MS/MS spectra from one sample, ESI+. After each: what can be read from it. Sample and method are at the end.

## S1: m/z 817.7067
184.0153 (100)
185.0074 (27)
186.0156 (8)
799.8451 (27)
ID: Best ion formula, uncertain: C47H96N2O6P+. What was isolated is the M+2 isotope of that ion. It comes off at 4129 s.

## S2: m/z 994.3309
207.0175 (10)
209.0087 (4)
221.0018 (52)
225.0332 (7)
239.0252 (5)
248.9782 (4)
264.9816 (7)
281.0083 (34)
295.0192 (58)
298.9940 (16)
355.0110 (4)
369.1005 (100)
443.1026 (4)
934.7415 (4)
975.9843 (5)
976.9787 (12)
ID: Likely siloxane background ion. A better scan would help confirm this. It comes off at 4097 s.

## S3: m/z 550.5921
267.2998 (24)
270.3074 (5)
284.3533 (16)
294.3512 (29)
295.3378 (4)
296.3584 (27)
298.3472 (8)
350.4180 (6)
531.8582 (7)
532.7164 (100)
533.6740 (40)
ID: Best ion formula, uncertain: C37H76NO+. A better scan would help confirm this. It comes off at 4069 s.

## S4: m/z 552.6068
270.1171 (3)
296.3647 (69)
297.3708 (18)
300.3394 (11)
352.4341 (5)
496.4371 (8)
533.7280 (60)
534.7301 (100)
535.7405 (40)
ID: Likely inorganic or metal-containing ion. A better scan would help confirm this. It comes off at 4118 s.

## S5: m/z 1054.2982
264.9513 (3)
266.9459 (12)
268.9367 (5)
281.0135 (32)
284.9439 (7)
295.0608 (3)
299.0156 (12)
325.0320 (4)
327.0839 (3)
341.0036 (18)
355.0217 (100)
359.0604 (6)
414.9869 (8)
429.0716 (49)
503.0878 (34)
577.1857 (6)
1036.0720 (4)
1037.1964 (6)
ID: Likely siloxane background ion. A better scan would help confirm this. It comes off at 4098 s.

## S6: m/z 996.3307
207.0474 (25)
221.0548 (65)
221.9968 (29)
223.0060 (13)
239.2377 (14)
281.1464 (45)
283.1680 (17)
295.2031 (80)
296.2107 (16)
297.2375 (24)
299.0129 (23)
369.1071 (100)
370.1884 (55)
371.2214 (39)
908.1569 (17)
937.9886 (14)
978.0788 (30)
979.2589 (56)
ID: Likely siloxane background ion. A better scan would help confirm this. It comes off at 4099 s.

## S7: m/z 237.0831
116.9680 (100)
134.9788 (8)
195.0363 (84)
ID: Probably not a sample metabolite as such: calcium adduct ion, CaC8H21O3S+. It comes off at 4116 s.

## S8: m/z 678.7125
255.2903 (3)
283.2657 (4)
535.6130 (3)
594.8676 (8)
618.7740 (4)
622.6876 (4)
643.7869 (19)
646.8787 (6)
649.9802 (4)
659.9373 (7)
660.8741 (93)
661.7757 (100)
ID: Likely inorganic or metal-containing ion. A better scan would help confirm this. It comes off at 4113 s.

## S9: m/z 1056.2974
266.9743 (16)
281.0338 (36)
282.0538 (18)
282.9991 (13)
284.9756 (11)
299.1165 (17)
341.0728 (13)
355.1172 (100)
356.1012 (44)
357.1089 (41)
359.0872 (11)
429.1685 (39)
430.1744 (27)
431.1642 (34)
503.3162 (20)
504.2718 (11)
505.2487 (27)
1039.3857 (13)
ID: Likely siloxane background ion. A better scan would help confirm this. It comes off at 4099 s.

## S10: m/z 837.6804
146.9819 (12) (C2H5NaO4P+)
184.0736 (7)
654.6156 (100)
778.6077 (37) (C44H86NNaO6P+)
ID: Probably SM 42:1;O2, C47H95N2O6P, as [M+Na]+. It comes off at 4077 s.

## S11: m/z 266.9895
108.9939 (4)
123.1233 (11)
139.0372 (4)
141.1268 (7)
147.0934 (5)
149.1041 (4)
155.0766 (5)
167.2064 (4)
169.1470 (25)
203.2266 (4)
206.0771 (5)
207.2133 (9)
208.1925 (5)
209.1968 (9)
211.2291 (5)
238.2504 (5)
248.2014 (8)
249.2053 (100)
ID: Likely inorganic or metal-containing ion. A better scan would help confirm this. It comes off at 4109 s.

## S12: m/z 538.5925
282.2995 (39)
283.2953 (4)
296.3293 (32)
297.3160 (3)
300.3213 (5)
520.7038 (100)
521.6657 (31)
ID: Composition C36H76NO+; not identified further. A better scan would help confirm this. It comes off at 4103 s.

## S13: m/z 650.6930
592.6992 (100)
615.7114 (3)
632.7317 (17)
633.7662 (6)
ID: Likely inorganic or metal-containing ion. It comes off at 4105 s.

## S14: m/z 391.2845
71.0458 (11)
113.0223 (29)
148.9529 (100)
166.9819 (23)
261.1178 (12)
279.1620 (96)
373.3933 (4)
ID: Best ion formula, uncertain: C24H39O4+. A better scan would help confirm this. Much of the strong signal is not assigned to this ion. It comes off at 4088 s.

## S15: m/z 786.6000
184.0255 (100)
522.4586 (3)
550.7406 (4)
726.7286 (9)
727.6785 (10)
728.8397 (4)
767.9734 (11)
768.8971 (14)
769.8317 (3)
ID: Best ion formula, uncertain: C44H85NO8P+. It comes off at 4115 s.

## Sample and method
Organism or sample type: Homo sapiens
Acquired on: LTQ Orbitrap Velos
This injection: material: primary lung fibroblasts; treatment: mock infection (no virus); time: 0 h; method: lipidomics LC-MS/MS, positive mode, HSS T3, LTQ Orbitrap Velos
Title: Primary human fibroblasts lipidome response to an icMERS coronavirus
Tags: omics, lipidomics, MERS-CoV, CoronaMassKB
